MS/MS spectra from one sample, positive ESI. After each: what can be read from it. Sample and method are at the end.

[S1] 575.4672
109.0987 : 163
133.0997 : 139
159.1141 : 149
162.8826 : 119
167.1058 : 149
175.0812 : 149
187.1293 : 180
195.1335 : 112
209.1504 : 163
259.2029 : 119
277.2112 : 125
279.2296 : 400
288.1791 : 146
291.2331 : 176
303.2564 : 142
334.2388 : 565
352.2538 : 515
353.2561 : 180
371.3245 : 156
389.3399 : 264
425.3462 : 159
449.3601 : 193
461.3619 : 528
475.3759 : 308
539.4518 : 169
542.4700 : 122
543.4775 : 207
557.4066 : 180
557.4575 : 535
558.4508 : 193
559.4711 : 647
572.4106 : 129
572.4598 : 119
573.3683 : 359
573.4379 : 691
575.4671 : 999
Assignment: Tentative composition C36H63O5+. A better scan would help confirm this. Retention 11.4 min.

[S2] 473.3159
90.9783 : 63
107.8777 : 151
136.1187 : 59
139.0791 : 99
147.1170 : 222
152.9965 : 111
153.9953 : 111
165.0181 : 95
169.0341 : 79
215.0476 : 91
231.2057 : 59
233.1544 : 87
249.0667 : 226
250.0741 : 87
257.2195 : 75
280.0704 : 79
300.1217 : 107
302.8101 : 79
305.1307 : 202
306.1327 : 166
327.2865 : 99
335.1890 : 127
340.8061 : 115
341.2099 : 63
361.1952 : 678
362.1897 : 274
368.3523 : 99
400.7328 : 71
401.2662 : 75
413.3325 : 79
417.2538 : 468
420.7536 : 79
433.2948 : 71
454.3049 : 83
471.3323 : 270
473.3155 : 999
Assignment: Composition C29H46O3P+; not identified further. A better scan would help confirm this. Retention 11.7 min.

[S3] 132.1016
86.0966 : 999 <C5H12N+ (loss of CH2O2)>
97.0117 : 52
132.1003 : 801 <C6H14NO2+ (precursor)>
Assignment: [M+H]+ of C6H13NO2; a weak lead is Leucine, CC(C)CC(N)C(=O)O or something close to it. Likely class: Carboxylic acids and derivatives. Retention 11.5 min.
Possible structures for C6H13NO2 [M+H]+ (probability): 0.64 Leucine, CC(C)CC(N)C(=O)O; 0.06 Isoleucine, CCC(C)C(N)C(=O)O; 0.30 none of these

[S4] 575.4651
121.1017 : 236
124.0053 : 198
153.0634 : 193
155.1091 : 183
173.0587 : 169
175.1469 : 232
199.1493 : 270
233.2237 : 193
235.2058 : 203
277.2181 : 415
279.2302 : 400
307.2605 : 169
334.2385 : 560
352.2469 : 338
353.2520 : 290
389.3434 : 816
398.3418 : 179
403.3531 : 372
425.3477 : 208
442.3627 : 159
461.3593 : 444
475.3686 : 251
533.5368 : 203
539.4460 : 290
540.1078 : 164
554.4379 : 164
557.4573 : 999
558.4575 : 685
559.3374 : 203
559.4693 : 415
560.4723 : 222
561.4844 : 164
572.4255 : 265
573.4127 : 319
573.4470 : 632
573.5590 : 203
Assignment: Tentative composition C36H63O5+. Retention 11.5 min.

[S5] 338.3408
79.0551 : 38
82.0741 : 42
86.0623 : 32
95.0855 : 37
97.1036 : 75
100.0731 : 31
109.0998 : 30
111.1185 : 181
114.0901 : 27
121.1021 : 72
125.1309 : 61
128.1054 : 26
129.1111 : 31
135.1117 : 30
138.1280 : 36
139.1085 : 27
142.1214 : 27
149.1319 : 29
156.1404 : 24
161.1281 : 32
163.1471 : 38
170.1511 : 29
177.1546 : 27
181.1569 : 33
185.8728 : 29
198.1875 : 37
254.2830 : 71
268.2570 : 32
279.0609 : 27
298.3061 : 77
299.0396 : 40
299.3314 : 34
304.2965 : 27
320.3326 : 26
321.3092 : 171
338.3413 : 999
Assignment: Tentative composition C22H44NO+. Retention 11.5 min.

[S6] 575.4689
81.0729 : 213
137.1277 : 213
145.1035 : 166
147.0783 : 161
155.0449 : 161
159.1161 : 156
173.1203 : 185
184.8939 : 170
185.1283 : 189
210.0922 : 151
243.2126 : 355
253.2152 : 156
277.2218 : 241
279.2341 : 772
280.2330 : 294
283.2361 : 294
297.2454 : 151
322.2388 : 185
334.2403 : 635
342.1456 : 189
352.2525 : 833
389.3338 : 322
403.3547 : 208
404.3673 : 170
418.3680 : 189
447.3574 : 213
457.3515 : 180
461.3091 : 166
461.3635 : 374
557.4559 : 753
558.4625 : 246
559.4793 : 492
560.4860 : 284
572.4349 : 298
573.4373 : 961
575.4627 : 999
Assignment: Tentative composition C36H63O5+. A better scan would help confirm this. Some main peaks are unassigned, so the spectrum may be mixed. Retention 11.5 min.

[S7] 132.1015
86.0969 : 999 <C5H12N+ (loss of CH2O2)>
87.1005 : 84
106.0132 : 58
110.0159 : 58
111.0219 : 102
112.0221 : 76
132.1008 : 886 <C6H14NO2+ (precursor)>
Assignment: Likely formula C6H13NO2 ([M+H]+, ion C6H14NO2+). Likely class: Carboxylic acids and derivatives. A better scan would help confirm this. Retention 11.5 min.
Possible structures for C6H13NO2 [M+H]+ (probability): 0.41 Leucine, CC(C)CC(N)C(=O)O; 0.08 Isoleucine, CCC(C)C(N)C(=O)O; 0.51 none of these

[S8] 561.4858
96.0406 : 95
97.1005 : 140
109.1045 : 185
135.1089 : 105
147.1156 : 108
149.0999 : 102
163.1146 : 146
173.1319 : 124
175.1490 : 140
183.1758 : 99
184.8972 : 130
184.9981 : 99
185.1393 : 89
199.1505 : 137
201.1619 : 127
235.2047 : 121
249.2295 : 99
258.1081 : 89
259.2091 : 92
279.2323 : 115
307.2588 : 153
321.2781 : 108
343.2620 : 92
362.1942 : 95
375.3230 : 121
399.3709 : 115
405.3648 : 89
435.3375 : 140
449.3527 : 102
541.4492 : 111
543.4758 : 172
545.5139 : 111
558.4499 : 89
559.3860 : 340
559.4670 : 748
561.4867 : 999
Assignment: Tentative composition C36H65O4+. Retention 11.6 min.

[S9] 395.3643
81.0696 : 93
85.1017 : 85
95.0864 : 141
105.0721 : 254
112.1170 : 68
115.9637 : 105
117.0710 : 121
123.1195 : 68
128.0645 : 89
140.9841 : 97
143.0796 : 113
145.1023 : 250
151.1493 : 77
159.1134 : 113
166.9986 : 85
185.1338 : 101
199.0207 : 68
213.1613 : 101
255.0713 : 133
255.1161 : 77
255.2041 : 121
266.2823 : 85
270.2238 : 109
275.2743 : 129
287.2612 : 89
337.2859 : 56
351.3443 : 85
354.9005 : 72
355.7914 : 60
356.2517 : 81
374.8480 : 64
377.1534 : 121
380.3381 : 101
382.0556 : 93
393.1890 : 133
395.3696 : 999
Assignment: By mass alone: 95.0864 C7H11+, 85.1017 C6H13+, 81.0696 C6H9+. No confident formula. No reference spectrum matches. Retention 11.5 min.

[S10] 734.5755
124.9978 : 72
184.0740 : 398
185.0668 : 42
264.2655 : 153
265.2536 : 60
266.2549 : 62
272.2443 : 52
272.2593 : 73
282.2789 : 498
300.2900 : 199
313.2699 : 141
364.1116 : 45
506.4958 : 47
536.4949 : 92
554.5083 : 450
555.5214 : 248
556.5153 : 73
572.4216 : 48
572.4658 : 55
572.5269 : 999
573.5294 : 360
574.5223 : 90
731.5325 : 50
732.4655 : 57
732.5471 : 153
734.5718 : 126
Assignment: Neutral losses: C6H10O5 to 572.5269, C6H12O6 to 554.5083. No confident formula. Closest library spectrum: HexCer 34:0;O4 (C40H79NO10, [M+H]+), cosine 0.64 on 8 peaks; too weak to name it. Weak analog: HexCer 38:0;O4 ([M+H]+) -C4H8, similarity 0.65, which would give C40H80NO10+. Retention 11.7 min.

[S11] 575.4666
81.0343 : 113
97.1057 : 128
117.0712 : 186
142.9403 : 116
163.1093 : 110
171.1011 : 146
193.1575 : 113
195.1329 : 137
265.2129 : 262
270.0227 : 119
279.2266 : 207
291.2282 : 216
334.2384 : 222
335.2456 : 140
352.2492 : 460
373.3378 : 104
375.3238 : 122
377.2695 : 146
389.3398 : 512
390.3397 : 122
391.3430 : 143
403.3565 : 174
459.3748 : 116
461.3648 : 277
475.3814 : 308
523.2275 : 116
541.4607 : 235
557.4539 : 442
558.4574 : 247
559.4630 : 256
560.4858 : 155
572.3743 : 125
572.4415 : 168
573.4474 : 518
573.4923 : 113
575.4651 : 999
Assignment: Tentative composition C36H63O5+. A better scan would help confirm this. Retention 11.5 min.

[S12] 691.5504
145.0966 : 45
147.1152 : 49 <C11H15+>
149.0954 : 42 <C10H13O+>
163.1118 : 52 <C11H15O+>
181.1196 : 71 <C11H17O2+>
188.1593 : 53
213.1655 : 41
227.1447 : 42
227.1875 : 46
245.1466 : 91
247.1614 : 45
273.1819 : 46 <C18H25O2+>
273.2079 : 49
313.2783 : 41
319.2368 : 43
355.2610 : 999 <C24H35O2+>
356.2649 : 349
373.2723 : 155 <C24H37O3+>
374.2815 : 89
411.1602 : 46
412.1750 : 72
479.7102 : 42
637.5187 : 163 <C42H69O4+ (loss of 3 H2O)>
638.5264 : 89
655.5372 : 85
688.4993 : 58
688.5586 : 123
689.4332 : 80
689.5523 : 131
Assignment: Tentative composition C42H75O7+. A better scan would help confirm this. Retention 11.4 min.

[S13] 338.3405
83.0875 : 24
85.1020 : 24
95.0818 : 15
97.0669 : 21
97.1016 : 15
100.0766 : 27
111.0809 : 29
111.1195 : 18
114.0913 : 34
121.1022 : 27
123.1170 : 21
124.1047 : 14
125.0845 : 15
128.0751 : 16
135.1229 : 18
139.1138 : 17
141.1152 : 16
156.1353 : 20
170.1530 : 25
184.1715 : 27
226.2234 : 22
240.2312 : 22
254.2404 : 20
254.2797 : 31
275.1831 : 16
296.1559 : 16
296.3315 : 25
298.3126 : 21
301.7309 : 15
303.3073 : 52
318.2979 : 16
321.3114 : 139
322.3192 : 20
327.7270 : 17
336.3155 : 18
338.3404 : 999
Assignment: Probably FA 22:1 amide, C22H43NO, as [M+H]+. Retention 11.5 min.

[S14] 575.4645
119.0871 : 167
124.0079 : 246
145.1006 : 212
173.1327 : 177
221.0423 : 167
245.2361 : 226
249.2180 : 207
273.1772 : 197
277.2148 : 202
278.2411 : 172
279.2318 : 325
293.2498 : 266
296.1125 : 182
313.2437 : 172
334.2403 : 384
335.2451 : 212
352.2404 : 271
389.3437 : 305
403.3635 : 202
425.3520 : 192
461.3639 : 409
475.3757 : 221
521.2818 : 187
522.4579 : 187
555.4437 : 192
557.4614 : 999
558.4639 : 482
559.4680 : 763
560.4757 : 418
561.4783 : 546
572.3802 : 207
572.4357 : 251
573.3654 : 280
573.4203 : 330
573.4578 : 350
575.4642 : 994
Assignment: Tentative composition C36H63O5+. A better scan would help confirm this. Retention 11.5 min.

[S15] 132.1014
86.0972 : 999 <C5H12N+ (loss of CH2O2)>
87.0986 : 66
132.1018 : 841 <C6H14NO2+ (precursor)>
Assignment: [M+H]+ of C6H13NO2; a weak lead is Leucine, CC(C)CC(N)C(=O)O or something close to it. Likely class: Carboxylic acids and derivatives. A better scan would help confirm this. Retention 11.6 min.
Possible structures for C6H13NO2 [M+H]+ (probability): 0.61 Leucine, CC(C)CC(N)C(=O)O; 0.04 Isoleucine, CCC(C)C(N)C(=O)O; 0.35 none of these

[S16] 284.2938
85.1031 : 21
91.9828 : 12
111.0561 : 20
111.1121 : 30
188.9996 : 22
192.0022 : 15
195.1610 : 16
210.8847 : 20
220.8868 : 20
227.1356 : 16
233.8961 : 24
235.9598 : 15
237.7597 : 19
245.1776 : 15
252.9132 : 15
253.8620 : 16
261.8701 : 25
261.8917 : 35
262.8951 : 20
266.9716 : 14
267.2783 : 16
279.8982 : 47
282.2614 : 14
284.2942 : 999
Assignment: Tentative composition C18H38NO+. Retention 11.5 min.

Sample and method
Source: Mus musculus
Instrument: maXis
Strain: FVB
Extract: ethanol-water (9:1)
Method: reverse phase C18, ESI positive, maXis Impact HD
Genotype: Iga knockout
Material: feces
Health: FVB, NASH driven HCC, no IgA
Time: 5 months
Treatment: high-fat diet
Antibiotics: none
Study: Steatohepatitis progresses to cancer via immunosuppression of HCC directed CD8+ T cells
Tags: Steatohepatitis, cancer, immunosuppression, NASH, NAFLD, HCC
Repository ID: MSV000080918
